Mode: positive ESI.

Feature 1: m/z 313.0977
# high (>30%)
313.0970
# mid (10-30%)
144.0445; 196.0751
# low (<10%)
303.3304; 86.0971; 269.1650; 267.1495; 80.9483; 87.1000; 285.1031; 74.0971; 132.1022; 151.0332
Neutral losses: CO to 285.1031. Small ions: 132.1022 C6H14NO2+, 86.0971 C5H12N+. No formula scored well. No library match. Eluted at 241 s.

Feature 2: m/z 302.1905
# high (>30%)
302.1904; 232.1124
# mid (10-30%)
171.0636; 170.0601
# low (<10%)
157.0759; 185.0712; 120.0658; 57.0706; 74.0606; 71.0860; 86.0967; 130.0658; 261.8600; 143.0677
Small ions: 86.0967 C5H12N+, 74.0606 C3H8NO+, 71.0860 C5H11+. No formula scored well. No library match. Eluted at 246 s.

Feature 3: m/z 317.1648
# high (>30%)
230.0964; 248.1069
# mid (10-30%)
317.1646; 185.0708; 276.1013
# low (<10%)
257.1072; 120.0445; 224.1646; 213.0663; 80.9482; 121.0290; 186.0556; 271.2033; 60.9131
Likely formula C21H20N2O ([M+H]+, ion C21H21N2O+). Eluted at 252 s.
Assigned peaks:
317.1646 precursor
257.1072 C18H13N2+ (loss of C3H8O)
248.1069 C17H14NO+ (loss of C4H7N)
230.0964 C17H12N+ (loss of C4H9NO)
185.0708 C11H9N2O+
120.0445 C7H6NO+

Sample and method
Species: Bacillus subtilis
Run details: treatment: untreated control
Study: ChemProp2-Xenobiotic Metabolism
